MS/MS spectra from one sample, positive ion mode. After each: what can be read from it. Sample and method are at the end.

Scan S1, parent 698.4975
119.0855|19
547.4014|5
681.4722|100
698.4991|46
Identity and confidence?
Ion formula probably C42H68NO7+. Retention 6.1 min.
Annotated peaks: m/z 698.4991 precursor | m/z 681.4722 C42H65O7+ | m/z 547.4014 C33H55O6+ | m/z 119.0855 C9H11+
Structure candidates for C42H64O7 [M+NH4]+, most likely first: CCCCCCCCCCCCCCCCCC(=O)OCC(O)C1OC(c2ccc(C)c(C)c2)OC2COC(c3ccc(C)c(C)c3)OC21 0.14 | something else 0.86

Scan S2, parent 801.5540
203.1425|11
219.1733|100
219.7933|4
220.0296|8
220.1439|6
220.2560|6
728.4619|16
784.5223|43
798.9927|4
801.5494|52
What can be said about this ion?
Tentatively Irganox 3114, CC(C)(C)c1cc(Cn2c(=O)n(Cc3cc(C(C)(C)C)c(O)c(C(C)(C)C)c3)c(=O)n(Cc3cc(C(C)(C)C)c(O)c(C(C)(C)C)c3)c2=O)cc(C(C)(C)C)c1O (C48H69N3O6, [M+NH4]+). Retention 5.6 min.
Annotated peaks: m/z 801.5494 precursor | m/z 784.5223 C48H70N3O6+ | m/z 728.4619 C44H62N3O6+ | m/z 220.1439 C12H18N3O+ | m/z 203.1425 C14H19O+
Structure candidates for C48H69N3O6 [M+NH4]+, most likely first: Irganox 3114, CC(C)(C)c1cc(Cn2c(=O)n(Cc3cc(C(C)(C)C)c(O)c(C(C)(C)C)c3)c(=O)n(Cc3cc(C(C)(C)C)c(O)c(C(C)(C)C)c3)c2=O)cc(C(C)(C)C)c1O 0.66 | something else 0.34

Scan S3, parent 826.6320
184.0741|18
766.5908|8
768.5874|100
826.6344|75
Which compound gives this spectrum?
Ion formula probably C45H90NNaO8P+. This ion alone may not settle the call. Retention 6.6 min.

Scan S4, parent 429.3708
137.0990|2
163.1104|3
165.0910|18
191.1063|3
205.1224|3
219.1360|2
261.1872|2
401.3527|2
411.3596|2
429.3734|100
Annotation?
Ion formula C29H49O2+; adduct and structure open. Class: Prenol lipids. This scan alone may not settle the call. Retention 7.5 min.
Annotated peaks: m/z 429.3734 precursor | m/z 411.3596 C29H47O+ | m/z 205.1224 C13H17O2+ | m/z 191.1063 C12H15O2+ | m/z 165.0910 C10H13O2+
Structure candidates for C29H48O2 [M+H]+, most likely first: Cc1c(C)c2c(c(C)c1O)C=CC(C)(CCCC(C)CCCC(C)CCCC(C)C)O2 0.24 | C=C(C)C(CCC(C)CCCC(C)C)CCC1(C)CCc2c(C)c(O)c(C)c(C)c2O1 0.04 | something else 0.72

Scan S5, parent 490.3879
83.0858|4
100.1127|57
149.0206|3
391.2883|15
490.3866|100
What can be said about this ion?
Ion C30H52NO4+, likely [M+H]+ of C30H51NO4; structure open. Retention 6.9 min.
Annotated peaks: m/z 490.3866 precursor | m/z 100.1127 C6H14N+ | m/z 83.0858 C6H11+

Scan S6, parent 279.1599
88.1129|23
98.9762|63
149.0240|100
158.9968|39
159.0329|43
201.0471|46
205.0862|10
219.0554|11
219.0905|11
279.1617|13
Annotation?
Reads as calcium adduct ion (CaC10H27N2O4+). Retention 5.9 min.

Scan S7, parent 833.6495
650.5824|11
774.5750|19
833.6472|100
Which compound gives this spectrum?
[M+Na]+ of SM 42:3;O2, C47H91N2O6P. Retention 7.2 min.
Annotated peaks: m/z 833.6472 precursor | m/z 774.5750 C44H82NNaO6P+

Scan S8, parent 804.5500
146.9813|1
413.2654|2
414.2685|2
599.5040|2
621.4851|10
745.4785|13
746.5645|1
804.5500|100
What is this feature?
Ion C44H80NNaO8P+, likely [M+Na]+ of C44H80NO8P; structure open. Class: Glycerophospholipids. Retention 5.9 min.
Annotated peaks: m/z 804.5500 precursor | m/z 745.4785 C41H71NaO8P+ | m/z 146.9813 C2H5NaO4P+

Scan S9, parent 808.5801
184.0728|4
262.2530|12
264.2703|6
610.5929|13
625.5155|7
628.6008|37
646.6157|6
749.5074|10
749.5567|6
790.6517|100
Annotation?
Ion formula probably C44H84NNaO8P+. Retention 7.5 min.

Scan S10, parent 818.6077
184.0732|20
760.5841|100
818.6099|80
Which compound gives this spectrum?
Ion formula probably C48H85NO7P+. This scan alone may not settle the call. Retention 6.6 min.

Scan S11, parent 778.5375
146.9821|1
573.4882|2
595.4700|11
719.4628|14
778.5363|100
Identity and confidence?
Ion formula probably C42H78NNaO8P+. Retention 5.7 min.
Annotated peaks: m/z 778.5363 precursor | m/z 719.4628 C39H69NaO8P+ | m/z 146.9821 C2H5NaO4P+

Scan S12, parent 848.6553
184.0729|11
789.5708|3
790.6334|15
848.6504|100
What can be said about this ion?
Ion formula probably C50H91NO7P+. Retention 7.6 min.

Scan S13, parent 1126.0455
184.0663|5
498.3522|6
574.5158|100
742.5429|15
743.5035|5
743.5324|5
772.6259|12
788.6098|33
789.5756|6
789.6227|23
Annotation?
Ion formula probably C70H138N2NaO6+. This ion alone may not settle the call. Some main peaks are unassigned, so the spectrum may be mixed. Retention 7.2 min.

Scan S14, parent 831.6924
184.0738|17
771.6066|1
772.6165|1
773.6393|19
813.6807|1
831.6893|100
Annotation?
Ion C47H96N2O7P+, likely [M+H]+ of C47H95N2O7P; structure open. This scan alone may not settle the call. Retention 7.4 min.
Annotated peaks: m/z 831.6893 precursor | m/z 813.6807 C47H94N2O6P+ | m/z 773.6393 C45H90O7P+ | m/z 772.6165 C44H87NO7P+ | m/z 184.0738 C5H15NO4P+

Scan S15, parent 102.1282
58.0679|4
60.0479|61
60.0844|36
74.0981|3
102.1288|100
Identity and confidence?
Ion formula probably C6H16N+. Retention 7.5 min.

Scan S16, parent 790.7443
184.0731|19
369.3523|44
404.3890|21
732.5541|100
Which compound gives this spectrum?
Ion formula probably C54H96NO2+. Retention 6.0 min.

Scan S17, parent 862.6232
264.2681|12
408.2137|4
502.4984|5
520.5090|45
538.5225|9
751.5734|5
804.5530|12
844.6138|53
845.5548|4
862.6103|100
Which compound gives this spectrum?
A weak lead: Hex2Cer 34:1;O2, C46H87NO13, [M+H]+. Retention 5.9 min.
Annotated peaks: m/z 844.6138 C46H86NO12+ | m/z 751.5734 C44H79O9+ | m/z 538.5225 C34H68NO3+ | m/z 520.5090 C34H66NO2+ | m/z 502.4984 C34H64NO+ | m/z 264.2681 C18H34N+

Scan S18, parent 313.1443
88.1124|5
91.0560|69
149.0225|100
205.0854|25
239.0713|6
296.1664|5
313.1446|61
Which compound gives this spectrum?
Likely Benzyl butyl phthalate, CCCCOC(=O)c1ccccc1C(=O)OCc1ccccc1 or a close isomer (C19H20O4, [M+H]+). Class: Benzene and substituted derivatives. This scan alone may not settle the call. Retention 7.5 min.
Annotated peaks: m/z 313.1446 precursor | m/z 239.0713 C15H11O3+ | m/z 205.0854 C12H13O3+ | m/z 149.0225 C8H5O3+
Structure candidates for C19H20O4 [M+H]+, most likely first: Benzyl butyl phthalate, CCCCOC(=O)c1ccccc1C(=O)OCc1ccccc1 0.78 | something else 0.22

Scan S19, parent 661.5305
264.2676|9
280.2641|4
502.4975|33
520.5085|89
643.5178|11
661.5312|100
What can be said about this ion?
Probably PE-Cer 34:1;O2, C36H73N2O6P, as [M+H]+. This scan alone may not settle the call. Retention 5.9 min.
Annotated peaks: m/z 661.5312 precursor | m/z 643.5178 C36H72N2O5P+ | m/z 520.5085 C34H66NO2+ | m/z 502.4975 C34H64NO+ | m/z 280.2641 C18H34NO+ | m/z 264.2676 C18H34N+

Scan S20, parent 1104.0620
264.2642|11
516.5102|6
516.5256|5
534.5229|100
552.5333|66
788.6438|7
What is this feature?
Ion formula probably C70H139N2O6+. Some main peaks are unassigned, so the spectrum may be mixed. Retention 7.2 min.

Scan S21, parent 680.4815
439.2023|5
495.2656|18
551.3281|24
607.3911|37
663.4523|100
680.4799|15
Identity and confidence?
[M+NH4]+ of C42H63O4P, probably Tris(2,4-di-tert-butylphenyl)phosphate, CC(C)(C)c1ccc(OP(=O)(Oc2ccc(C(C)(C)C)cc2C(C)(C)C)Oc2ccc(C(C)(C)C)cc2C(C)(C)C)c(C(C)(C)C)c1. Class: Organic phosphoric acids and derivatives. Retention 7.6 min.
Annotated peaks: m/z 680.4799 precursor | m/z 663.4523 C42H64O4P+ | m/z 607.3911 C38H56O4P+ | m/z 551.3281 C34H48O4P+ | m/z 495.2656 C30H40O4P+ | m/z 439.2023 C26H32O4P+
Structure candidates for C42H63O4P [M+NH4]+, most likely first: Tris(2,4-di-tert-butylphenyl)phosphate, CC(C)(C)c1ccc(OP(=O)(Oc2ccc(C(C)(C)C)cc2C(C)(C)C)Oc2ccc(C(C)(C)C)cc2C(C)(C)C)c(C(C)(C)C)c1 0.73 | tris(3,5-ditert-butylphenyl) phosphate, CC(C)(C)c1cc(OP(=O)(Oc2cc(C(C)(C)C)cc(C(C)(C)C)c2)Oc2cc(C(C)(C)C)cc(C(C)(C)C)c2)cc(C(C)(C)C)c1 0.04 | something else 0.23

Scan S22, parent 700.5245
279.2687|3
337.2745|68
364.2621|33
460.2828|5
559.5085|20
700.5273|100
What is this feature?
A weak lead: PE O-34:3, C39H74NO7P, [M+H]+. Retention 6.7 min.
Annotated peaks: m/z 700.5273 precursor | m/z 559.5085 C37H67O3+ | m/z 460.2828 C23H43NO6P+ | m/z 337.2745 C21H37O3+ | m/z 279.2687 C19H35O+

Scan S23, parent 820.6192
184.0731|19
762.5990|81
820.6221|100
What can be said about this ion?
Ion formula probably C48H87NO7P+. This scan alone may not settle the call. Retention 7.1 min.

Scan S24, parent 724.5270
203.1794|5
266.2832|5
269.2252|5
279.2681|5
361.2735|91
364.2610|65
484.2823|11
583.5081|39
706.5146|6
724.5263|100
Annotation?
A weak lead: PE O-36:5, C41H74NO7P, [M+H]+. Retention 6.6 min.
Annotated peaks: m/z 724.5263 precursor | m/z 706.5146 C41H73NO6P+ | m/z 583.5081 C39H67O3+ | m/z 484.2823 C25H43NO6P+ | m/z 364.2610 C18H39NO4P+ | m/z 361.2735 C23H37O3+ | m/z 279.2681 C19H35O+ | m/z 269.2252 C20H29+ | m/z 266.2832 C18H36N+ | m/z 203.1794 C15H23+

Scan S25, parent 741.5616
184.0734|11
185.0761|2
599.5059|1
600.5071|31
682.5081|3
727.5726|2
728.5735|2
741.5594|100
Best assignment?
Ion formula probably C42H79NO7P+. What was isolated is the M+1 isotope of that ion. Retention 6.0 min.

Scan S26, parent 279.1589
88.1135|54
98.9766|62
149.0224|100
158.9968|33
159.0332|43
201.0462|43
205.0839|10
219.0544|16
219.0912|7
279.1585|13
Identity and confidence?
Ion formula probably C16H23O4+. May be an in-source fragment. Some main peaks are unassigned, so the spectrum may be mixed. Retention 7.5 min.

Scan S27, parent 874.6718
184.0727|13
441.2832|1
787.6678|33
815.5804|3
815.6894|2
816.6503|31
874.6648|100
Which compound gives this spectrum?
Ion formula probably C52H93NO7P+. Retention 7.6 min.

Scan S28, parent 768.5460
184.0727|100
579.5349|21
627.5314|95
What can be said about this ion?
Ion formula probably C43H77NO8P+. What was isolated is the M+2 isotope of that ion. Retention 6.8 min.

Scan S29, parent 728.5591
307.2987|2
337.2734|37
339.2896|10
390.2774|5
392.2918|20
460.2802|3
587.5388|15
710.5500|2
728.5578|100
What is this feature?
A weak lead: PE O-36:3, C41H78NO7P, [M+H]+. Retention 7.2 min.
Annotated peaks: m/z 728.5578 precursor | m/z 710.5500 C41H77NO6P+ | m/z 587.5388 C39H71O3+ | m/z 460.2802 C23H43NO6P+ | m/z 392.2918 C20H43NO4P+ | m/z 339.2896 C21H39O3+ | m/z 337.2734 C21H37O3+ | m/z 307.2987 C21H39O+

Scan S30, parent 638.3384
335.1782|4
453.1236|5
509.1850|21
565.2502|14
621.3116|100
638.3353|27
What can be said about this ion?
Ion formula probably C33H54NO7P2+. Retention 6.0 min.
Annotated peaks: m/z 638.3353 precursor | m/z 621.3116 C33H51O7P2+ | m/z 565.2502 C29H43O7P2+ | m/z 509.1850 C25H35O7P2+ | m/z 453.1236 C21H27O7P2+
Structure candidates for C33H50O7P2 [M+NH4]+, most likely first: CC(C)(C)c1ccc(OP2OCC3(CO2)COP(=O)(Oc2ccc(C(C)(C)C)cc2C(C)(C)C)OC3)c(C(C)(C)C)c1 0.39 | something else 0.61

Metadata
Source: Homo sapiens
Treatment: rest
Method: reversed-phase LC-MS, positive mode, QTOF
Material: plasma
Clinical group: healthy control
Data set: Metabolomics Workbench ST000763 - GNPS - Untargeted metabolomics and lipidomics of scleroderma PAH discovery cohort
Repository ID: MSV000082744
